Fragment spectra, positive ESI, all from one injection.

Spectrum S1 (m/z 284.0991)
152.0573(999) = C7H8N2O2+•
193.0698(162)
136.0601(152) = C4H10NO4+ (C6H4N4O lost)
153.0579(145)
135.0288(140)
265.8790(123)
284.0995(118) = C10H14N5O5+ precursor
168.0149(96)
265.2612(86)
152.0828(79)
168.9447(79)
222.9608(79)
195.9159(71)
216.9915(71)
116.9901(69)
98.9891(66)
102.9722(66)
161.1045(66)
-> Likely formula C10H13N5O5 ([M+H]+, ion C10H14N5O5+). Class: Purine nucleosides. Retention 0.8 min.

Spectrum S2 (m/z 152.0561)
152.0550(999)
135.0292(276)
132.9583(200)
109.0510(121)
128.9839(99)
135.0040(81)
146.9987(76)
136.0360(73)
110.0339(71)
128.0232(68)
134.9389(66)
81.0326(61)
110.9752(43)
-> Composition C5H6N5O+; not identified further. Retention 1.1 min.

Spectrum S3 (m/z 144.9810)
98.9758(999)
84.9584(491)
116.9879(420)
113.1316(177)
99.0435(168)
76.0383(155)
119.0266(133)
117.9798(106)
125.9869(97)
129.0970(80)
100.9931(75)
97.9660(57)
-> Likely inorganic or metal-containing ion. Retention 1.0 min.

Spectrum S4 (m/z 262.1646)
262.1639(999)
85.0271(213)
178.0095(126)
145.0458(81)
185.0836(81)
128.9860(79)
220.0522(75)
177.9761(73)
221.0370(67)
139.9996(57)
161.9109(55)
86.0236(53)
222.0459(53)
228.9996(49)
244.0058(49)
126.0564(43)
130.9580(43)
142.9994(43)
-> Composition C12H24NO5+; not identified further. A better scan would help confirm this. Retention 1.2 min.

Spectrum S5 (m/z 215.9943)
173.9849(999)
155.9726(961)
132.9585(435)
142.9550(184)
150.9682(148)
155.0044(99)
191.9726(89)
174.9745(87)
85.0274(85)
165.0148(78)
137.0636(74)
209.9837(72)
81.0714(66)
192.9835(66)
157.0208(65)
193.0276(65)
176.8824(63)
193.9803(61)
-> Likely inorganic or metal-containing ion. Retention 1.0 min.

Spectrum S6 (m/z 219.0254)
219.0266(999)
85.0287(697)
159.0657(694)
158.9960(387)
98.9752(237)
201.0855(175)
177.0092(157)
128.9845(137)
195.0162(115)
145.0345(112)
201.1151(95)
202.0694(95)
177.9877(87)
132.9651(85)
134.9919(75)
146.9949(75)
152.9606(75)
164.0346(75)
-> Fragments with one fitting formula: 85.0287 C4H5O2+. Retention 0.4 min.

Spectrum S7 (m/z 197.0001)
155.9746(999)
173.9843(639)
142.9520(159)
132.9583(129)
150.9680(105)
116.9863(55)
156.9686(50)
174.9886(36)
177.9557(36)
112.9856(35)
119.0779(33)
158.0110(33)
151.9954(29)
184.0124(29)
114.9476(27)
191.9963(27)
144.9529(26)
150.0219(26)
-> Likely inorganic or metal-containing ion. Retention 0.8 min.

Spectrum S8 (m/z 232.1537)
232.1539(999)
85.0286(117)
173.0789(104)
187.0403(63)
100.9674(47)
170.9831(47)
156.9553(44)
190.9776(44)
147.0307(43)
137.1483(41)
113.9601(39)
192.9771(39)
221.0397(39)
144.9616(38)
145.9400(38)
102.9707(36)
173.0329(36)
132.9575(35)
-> Ion formula probably C11H22NO4+. Retention 0.9 min.

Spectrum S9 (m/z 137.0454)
137.0449(999) = C5H5N4O+ precursor
119.0352(89) = C5H3N4+ (H2O lost)
96.9571(22)
-> [M+H]+ of C5H4N4O; best candidate, uncertain: Allopurinol, Oc1ncnc2n[nH]cc12. A better scan would help confirm this. Retention 0.8 min.
Chance of each structure for C5H4N4O [M+H]+: Allopurinol, Oc1ncnc2n[nH]cc12 (53%) | other (47%)

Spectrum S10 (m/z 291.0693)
159.0276(999) = C5H4N4NaO+ (C5H8O4 lost)
291.0665(496) = C10H12N4NaO5+ precursor
207.0142(168)
177.0066(109)
231.0127(83) = C7H4N4NaO4+ (C3H8O lost)
287.0369(83)
85.1005(73)
189.0204(70)
186.0070(68)
231.0578(68)
244.0650(68)
136.0592(63) = C4H10NO4+ (C6H2N3NaO lost)
165.0189(61)
215.0275(61)
249.1794(61)
147.0628(58) = C5H8N4Na+ (C5H4O5 lost)
283.0341(58)
160.0310(56)
-> [M+Na]+ of C10H12N4O5; best candidate, uncertain: Inosine, O=c1nc[nH]c2c1ncn2C1OC(CO)C(O)C1O. Class: Purine nucleosides. A better scan would help confirm this. Retention 1.0 min.
Chance of each structure for C10H12N4O5 [M+Na]+: Inosine, O=c1nc[nH]c2c1ncn2C1OC(CO)C(O)C1O (69%) | Allopurinol riboside, OCC1OC(n2ncc3c(O)ncnc32)C(O)C1O (4%) | other (27%)

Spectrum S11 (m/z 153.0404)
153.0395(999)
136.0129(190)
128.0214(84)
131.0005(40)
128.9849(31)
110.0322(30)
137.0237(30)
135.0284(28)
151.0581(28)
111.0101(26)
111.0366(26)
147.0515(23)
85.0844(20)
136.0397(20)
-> Likely formula C5H4N4O2 ([M+H]+, ion C5H5N4O2+). Retention 0.4 min.

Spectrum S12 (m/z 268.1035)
136.0614(999) = C5H6N5+ protonated adenine
268.1035(704) = C10H14N5O4+ precursor
137.0454(273) = C5H5N4O+ (C5H9NO3 lost)
119.0346(41) = C5H3N4+ (C5H11NO4 lost)
-> Likely Adenosine, Nc1ncnc2c1ncn2C1OC(CO)C(O)C1O (C10H13N5O4, [M+H]+). Class: Purine nucleosides. Retention 0.4 min.
Chance of each structure for C10H13N5O4 [M+H]+: Adenosine, Nc1ncnc2c1ncn2C1OC(CO)C(O)C1O (84%) | other (16%)

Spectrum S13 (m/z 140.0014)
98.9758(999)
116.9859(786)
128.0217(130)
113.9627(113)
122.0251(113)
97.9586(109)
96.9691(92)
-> Composition C2H6NO4S+; not identified further. A better scan would help confirm this. Retention 0.6 min.

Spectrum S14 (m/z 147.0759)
130.0493(999) = C5H8NO3+ (NH3 lost)
147.0757(891) = C5H11N2O3+ precursor
84.0439(343) = C4H6NO+ (CH5NO2 lost)
87.0440(64) = C4H7O2+ (CH4N2O lost)
101.0698(50) = C4H9N2O+ (CH2O2 lost)
130.0853(49)
131.0524(34)
86.0600(31)
102.0906(30)
102.0546(29)
-> Likely Glutamine, NC(=O)CCC(N)C(=O)O (C5H10N2O3, [M+H]+). Class: Carboxylic acids and derivatives. Retention 0.3 min.
Chance of each structure for C5H10N2O3 [M+H]+: Glutamine, NC(=O)CCC(N)C(=O)O (87%) | other (13%)

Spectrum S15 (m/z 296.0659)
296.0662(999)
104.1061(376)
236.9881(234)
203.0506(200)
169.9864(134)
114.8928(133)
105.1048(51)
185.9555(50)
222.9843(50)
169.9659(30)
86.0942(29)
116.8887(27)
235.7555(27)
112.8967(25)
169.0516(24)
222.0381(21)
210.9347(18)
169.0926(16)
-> Ion formula probably C8H20KNO6P+. A better scan would help confirm this. Retention 0.3 min.

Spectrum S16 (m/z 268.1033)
136.0610(999) = C5H6N5+ protonated adenine
137.0452(612) = C5H5N4O+ (C5H9NO3 lost)
268.1032(601) = C10H14N5O4+ precursor
119.0349(28)
138.0474(25)
-> Likely Adenosine, Nc1ncnc2c1ncn2C1OC(CO)C(O)C1O (C10H13N5O4, [M+H]+). Class: Purine nucleosides. Retention 1.1 min.
Chance of each structure for C10H13N5O4 [M+H]+: Adenosine, Nc1ncnc2c1ncn2C1OC(CO)C(O)C1O (83%) | other (17%)

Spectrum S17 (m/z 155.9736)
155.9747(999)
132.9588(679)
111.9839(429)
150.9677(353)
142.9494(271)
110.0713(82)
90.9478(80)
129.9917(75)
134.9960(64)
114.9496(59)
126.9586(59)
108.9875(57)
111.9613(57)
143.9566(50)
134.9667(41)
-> Likely inorganic or metal-containing ion. Retention 0.7 min.

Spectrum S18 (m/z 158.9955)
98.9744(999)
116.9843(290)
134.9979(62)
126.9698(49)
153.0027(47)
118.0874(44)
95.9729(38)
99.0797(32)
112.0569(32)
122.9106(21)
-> Likely inorganic or metal-containing ion. Retention 0.6 min.

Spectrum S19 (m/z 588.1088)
588.1088(999) = C17H28N5O14P2+ precursor
136.0615(594) = C5H6N5+
428.0352(316)
348.0710(187)
524.0554(130) = C15H20N5O12P2+ (C2H8O2 lost)
542.0671(113) = C15H22N5O13P2+ (C2H6O lost)
137.0651(76)
349.0748(32)
543.0692(31)
429.0508(25)
250.0923(23)
232.0857(22)
330.0574(21)
544.0766(19)
525.0643(18)
537.0121(17)
464.1364(15)
136.0337(14)
-> [M+H]+ of C17H27N5O14P2; a weak lead is CCOC1OC(COP(=O)(O)OP(=O)(O)OCC2OC(n3cnc4c(N)ncnc43)C(O)C2O)C(O)C1O or something close to it. Class: Purine nucleotides. Retention 1.2 min.
Chance of each structure for C17H27N5O14P2 [M+H]+: CCOC1OC(COP(=O)(O)OP(=O)(O)OCC2OC(n3cnc4c(N)ncnc43)C(O)C2O)C(O)C1O (63%) | other (37%)

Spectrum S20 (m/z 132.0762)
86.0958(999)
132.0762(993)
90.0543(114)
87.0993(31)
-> Composition C4H10N3O2+; not identified further. Retention 0.3 min.

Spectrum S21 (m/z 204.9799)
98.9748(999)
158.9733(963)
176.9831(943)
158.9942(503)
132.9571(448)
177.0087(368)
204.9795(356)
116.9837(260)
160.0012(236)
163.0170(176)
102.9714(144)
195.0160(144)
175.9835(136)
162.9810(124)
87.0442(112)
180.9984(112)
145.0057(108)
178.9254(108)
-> Likely inorganic or metal-containing ion. A better scan would help confirm this. Retention 1.2 min.

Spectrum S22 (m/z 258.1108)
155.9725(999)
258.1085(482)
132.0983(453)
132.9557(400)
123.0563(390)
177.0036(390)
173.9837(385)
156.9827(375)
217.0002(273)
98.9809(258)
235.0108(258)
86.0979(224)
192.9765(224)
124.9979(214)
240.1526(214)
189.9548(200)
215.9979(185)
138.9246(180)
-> Ion formula probably C8H21NO6P+. A better scan would help confirm this. Some main peaks are unassigned, so the spectrum may be mixed. Retention 0.5 min.

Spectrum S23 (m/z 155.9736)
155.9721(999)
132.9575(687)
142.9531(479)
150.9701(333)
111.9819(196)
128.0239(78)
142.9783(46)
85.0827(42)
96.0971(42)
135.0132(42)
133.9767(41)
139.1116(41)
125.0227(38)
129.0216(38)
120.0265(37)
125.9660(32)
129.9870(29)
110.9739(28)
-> Likely inorganic or metal-containing ion. Retention 1.2 min.

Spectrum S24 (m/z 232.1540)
232.1524(999) = C11H22NO4+ precursor
85.0282(297) = C4H5O2+ (C7H17NO2 lost)
173.0779(79)
173.0290(44)
132.9593(36)
223.0196(34)
198.0833(32)
214.9677(31)
203.8835(30)
213.9755(29)
132.0975(28)
170.0853(26)
195.0079(26)
195.0599(26)
86.0988(25)
137.0406(25)
150.9627(25)
162.9662(24)
-> Ion formula probably C11H22NO4+. Retention 0.4 min.

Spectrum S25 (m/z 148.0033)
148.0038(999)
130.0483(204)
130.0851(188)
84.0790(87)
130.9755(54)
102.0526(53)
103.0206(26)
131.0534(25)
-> Ion formula probably C2H7NNaO3S+. This ion alone may not settle the call. Retention 0.3 min.

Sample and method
Organism: Mus musculus
Instrument: maXis
Health: autism spectrum disorder model
Title: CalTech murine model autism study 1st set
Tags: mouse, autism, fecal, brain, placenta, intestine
